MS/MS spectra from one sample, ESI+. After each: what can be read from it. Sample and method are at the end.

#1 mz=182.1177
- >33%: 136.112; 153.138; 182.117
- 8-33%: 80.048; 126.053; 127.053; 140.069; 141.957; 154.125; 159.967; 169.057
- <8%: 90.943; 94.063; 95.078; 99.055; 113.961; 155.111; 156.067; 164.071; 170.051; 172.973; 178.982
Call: Likely formula C10H15NO2 ([M+H]+, ion C10H16NO2+). RT 3.3 min.

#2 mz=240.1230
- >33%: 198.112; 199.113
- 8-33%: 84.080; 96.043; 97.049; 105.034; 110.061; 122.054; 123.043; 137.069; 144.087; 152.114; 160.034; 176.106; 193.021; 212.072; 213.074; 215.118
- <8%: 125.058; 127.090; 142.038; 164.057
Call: Tentative composition C12H18NO4+. RT 3.3 min.
Peak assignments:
  84.080 = C5H10N+
  96.043 = C5H6NO+
  105.034 = C7H5O+
  110.061 = C6H8NO+
  123.043 = C7H7O2+
  125.058 = C7H9O2+
  176.106 = C11H14NO+
  198.112 = C10H16NO3+

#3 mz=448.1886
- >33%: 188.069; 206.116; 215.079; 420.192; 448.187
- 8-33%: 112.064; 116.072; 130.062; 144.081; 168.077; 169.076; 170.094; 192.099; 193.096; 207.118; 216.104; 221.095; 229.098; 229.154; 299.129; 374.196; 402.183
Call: Tentative composition C25H26N3O5+. A better scan would help confirm this. RT 3.4 min.
Peak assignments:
  144.081 = C10H10N+
  168.077 = C7H10N3O2+
  169.076 = C11H9N2+
  170.094 = C12H12N+
  188.069 = C11H10NO2+
  192.099 = C11H14NO2+
  193.096 = C10H13N2O2+
  206.116 = C12H16NO2+
  215.079 = C12H11N2O2+
  221.095 = C16H13O+
  402.183 = C24H24N3O3+
  420.192 = C24H26N3O4+
  448.187 = precursor

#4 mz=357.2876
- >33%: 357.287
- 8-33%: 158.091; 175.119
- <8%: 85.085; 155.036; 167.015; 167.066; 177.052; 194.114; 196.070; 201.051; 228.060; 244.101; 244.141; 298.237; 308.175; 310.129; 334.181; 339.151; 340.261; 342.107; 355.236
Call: Tentative composition C18H37N4O3+. A better scan would help confirm this. RT 3.4 min.

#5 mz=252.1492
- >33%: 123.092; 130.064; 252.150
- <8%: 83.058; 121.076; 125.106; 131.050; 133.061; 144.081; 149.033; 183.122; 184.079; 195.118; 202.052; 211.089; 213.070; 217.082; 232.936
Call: Likely formula C16H17N3 ([M+H]+, ion C16H18N3+). RT 3.4 min.
Peak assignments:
  121.076 = C7H9N2+
  123.092 = C7H11N2+
  125.106 = C7H13N2+
  130.064 = C9H8N+
  144.081 = C10H10N+
  252.150 = precursor

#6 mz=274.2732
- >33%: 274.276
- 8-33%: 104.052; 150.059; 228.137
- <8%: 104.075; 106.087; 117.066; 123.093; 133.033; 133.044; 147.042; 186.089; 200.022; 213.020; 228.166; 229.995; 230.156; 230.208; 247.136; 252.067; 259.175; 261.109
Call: Fragments with one fitting formula: 106.087 C4H12NO2+. RT 3.5 min.

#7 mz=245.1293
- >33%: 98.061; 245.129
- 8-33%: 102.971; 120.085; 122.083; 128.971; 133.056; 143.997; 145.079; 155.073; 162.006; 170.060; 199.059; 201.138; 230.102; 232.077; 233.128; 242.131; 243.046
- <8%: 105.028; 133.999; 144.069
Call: Tentative composition C14H17N2O2+. RT 3.5 min.

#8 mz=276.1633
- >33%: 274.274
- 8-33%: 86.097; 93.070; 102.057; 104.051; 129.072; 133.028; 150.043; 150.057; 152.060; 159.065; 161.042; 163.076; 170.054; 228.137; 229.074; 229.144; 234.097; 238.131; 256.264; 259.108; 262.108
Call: The ion is C13H26NO3S+. A better scan would help confirm this. Some main peaks are unassigned, so the spectrum may be mixed. RT 3.5 min.

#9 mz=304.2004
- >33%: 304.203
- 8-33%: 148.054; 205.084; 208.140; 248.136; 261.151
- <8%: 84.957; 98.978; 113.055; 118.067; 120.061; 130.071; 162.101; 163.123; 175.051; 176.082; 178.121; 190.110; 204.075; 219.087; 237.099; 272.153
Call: Tentative composition C17H26N3O2+. A better scan would help confirm this. RT 3.5 min.

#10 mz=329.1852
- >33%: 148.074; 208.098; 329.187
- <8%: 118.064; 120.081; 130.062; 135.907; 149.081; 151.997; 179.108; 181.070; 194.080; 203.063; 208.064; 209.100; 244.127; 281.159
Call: Tentative composition C19H25N2O3+. RT 3.6 min.
Peak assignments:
  120.081 = C8H10N+
  148.074 = C9H10NO+
  329.187 = precursor

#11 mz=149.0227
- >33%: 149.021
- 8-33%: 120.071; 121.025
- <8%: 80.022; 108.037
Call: The ion is C8H5O3+. A better scan would help confirm this. RT 3.6 min.

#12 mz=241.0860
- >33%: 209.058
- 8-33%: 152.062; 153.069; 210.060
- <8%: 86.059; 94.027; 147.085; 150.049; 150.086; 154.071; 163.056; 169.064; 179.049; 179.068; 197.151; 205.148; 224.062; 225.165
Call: Likely formula C15H12O3 ([M+H]+, ion C15H13O3+). A better scan would help confirm this. RT 3.7 min.
Peak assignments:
  153.069 = C12H9+
  209.058 = C14H9O2+
Possible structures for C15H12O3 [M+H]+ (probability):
  Methyl 2-benzoylbenzoate, COC(=O)c1ccccc1C(=O)c1ccccc1 (0.31)
  methyl 2H-benzo[f]isochromene-7-carboxylate, COC(=O)c1cccc2c3c(ccc12)=COCC=3 (0.07)
  something else (0.62)

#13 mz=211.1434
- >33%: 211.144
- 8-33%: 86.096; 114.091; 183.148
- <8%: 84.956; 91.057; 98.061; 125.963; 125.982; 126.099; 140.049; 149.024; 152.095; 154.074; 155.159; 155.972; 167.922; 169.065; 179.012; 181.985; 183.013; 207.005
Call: Tentatively Cyclo(proline-leucine), CC(C)CC1NC(=O)C2CCCN2C1=O or a related isomer (C11H18N2O2, [M+H]+). Class: Carboxylic acids and derivatives. RT 3.8 min.
Peak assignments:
  86.096 = C5H12N+
  98.061 = C5H8NO+
  114.091 = C6H12NO+
  183.148 = C10H19N2O+
  211.144 = precursor
Possible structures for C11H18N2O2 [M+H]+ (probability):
  Cyclo(proline-leucine), CC(C)CC1NC(=O)C2CCCN2C1=O (0.46)
  something else (0.54)

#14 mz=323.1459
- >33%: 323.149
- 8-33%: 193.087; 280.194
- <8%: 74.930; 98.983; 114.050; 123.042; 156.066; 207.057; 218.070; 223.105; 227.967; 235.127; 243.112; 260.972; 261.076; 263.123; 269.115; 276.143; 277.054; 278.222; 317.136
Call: Neutral losses: C2H4O2 to 263.123. RT 3.8 min.

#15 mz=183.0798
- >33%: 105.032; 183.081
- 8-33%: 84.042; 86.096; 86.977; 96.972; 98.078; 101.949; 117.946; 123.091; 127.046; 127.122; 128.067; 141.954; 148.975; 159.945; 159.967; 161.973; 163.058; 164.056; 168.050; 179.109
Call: Neutral losses: C6H6 to 105.032. Fragments with one fitting formula: 86.096 C5H12N+. RT 3.9 min.

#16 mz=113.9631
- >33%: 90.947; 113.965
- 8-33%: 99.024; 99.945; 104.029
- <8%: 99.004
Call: Reads as iron adduct ion (FeC2H4NO+). A better scan would help confirm this. RT 4.0 min.

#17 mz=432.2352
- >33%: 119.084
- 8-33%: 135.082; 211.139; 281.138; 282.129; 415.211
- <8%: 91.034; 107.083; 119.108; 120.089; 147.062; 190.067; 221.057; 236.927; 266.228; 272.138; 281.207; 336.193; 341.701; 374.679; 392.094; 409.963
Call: Tentative composition C24H34NO6+. A better scan would help confirm this. RT 4.1 min.
Peak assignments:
  107.083 = C8H11+
  119.084 = C9H11+
  221.057 = C15H9O2+
  281.138 = C15H21O5+
  281.207 = C17H29O3+
  282.129 = C14H20NO5+
  336.193 = C22H26NO2+
  415.211 = C24H31O6+

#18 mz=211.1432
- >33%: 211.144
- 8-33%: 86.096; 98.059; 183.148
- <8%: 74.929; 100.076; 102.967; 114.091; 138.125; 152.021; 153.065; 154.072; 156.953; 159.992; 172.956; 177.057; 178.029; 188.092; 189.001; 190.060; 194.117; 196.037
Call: Tentatively Cyclo(proline-leucine), CC(C)CC1NC(=O)C2CCCN2C1=O or a related isomer (C11H18N2O2, [M+H]+). RT 4.1 min.

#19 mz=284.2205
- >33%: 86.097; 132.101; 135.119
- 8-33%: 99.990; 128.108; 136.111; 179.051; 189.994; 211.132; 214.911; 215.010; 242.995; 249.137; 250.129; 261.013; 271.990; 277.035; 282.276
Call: Likely formula C16H29NO3 ([M+H]+, ion C16H30NO3+). Class: Carboxylic acids and derivatives. RT 4.2 min.
Peak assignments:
  86.097 = C5H12N+
  128.108 = C7H14NO+
  132.101 = C6H14NO2+
  136.111 = C9H14N+
  211.132 = C12H19O3+

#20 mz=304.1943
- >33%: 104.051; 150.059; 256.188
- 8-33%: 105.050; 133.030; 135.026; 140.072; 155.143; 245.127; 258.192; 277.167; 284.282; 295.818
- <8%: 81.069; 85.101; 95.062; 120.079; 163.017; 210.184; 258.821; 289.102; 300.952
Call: [M+H]+ of C15H29NO3S; probably 2-(decanoylamino)-4-methylsulfanylbutanoic acid, CCCCCCCCCC(=O)NC(CCSC)C(=O)O or a near isomer. Class: Carboxylic acids and derivatives. RT 4.2 min.
Peak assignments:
  81.069 = C6H9+
  85.101 = C6H13+
  104.051 = C4H10NS+
  120.079 = C8H10N+
  133.030 = C5H9O2S+
  135.026 = C8H7S+
  150.059 = C5H12NO2S+
  155.143 = C10H19O+
  210.184 = C13H24NO+
  256.188 = C14H26NO3+
Possible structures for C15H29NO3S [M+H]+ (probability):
  2-(decanoylamino)-4-methylsulfanylbutanoic acid, CCCCCCCCCC(=O)NC(CCSC)C(=O)O (0.43)
  something else (0.57)

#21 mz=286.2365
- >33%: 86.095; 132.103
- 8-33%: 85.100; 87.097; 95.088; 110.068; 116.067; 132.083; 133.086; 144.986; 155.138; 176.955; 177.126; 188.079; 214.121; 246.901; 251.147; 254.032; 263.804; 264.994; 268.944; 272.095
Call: Likely formula C16H31NO3 ([M+H]+, ion C16H32NO3+). RT 4.6 min.
Peak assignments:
  85.100 = C6H13+
  86.095 = C5H12N+
  132.103 = C6H14NO2+
Possible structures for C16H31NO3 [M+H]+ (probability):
  Leu-C10:0, CCCCCCCCCC(=O)NC(CC(C)C)C(=O)O (0.42)
  2-(decanoylamino)hexanoic acid, CCCCCCCCCC(=O)NC(CCCC)C(=O)O (0.16)
  2-(decanoylamino)-3-methylpentanoic acid, CCCCCCCCCC(=O)NC(C(=O)O)C(C)CC (in silico) (0.03)
  something else (0.39)

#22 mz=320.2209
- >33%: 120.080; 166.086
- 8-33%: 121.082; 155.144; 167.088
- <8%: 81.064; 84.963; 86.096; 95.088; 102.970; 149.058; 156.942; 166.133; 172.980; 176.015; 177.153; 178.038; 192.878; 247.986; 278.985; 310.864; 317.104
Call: Tentatively Phe-C10:0, CCCCCCCCCC(=O)NC(Cc1ccccc1)C(=O)O or a related isomer (C19H29NO3, [M+H]+). A better scan would help confirm this. RT 4.6 min.
Peak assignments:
  86.096 = C5H12N+
  120.080 = C8H10N+
  166.086 = C9H12NO2+
Possible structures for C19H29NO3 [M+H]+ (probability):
  Phe-C10:0, CCCCCCCCCC(=O)NC(Cc1ccccc1)C(=O)O (0.19)
  2-(3,7-dimethyloctanoylamino)-3-phenylpropanoic acid, CC(C)CCCC(C)CC(=O)NC(Cc1ccccc1)C(=O)O (0.10)
  something else (0.71)

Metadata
Organism: Escherichia coli
Acquired on: maXis 4G
Study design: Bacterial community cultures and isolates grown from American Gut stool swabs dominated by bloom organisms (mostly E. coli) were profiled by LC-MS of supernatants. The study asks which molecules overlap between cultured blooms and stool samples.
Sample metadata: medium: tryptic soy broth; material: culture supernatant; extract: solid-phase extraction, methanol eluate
Study: AMG Bloom Attack
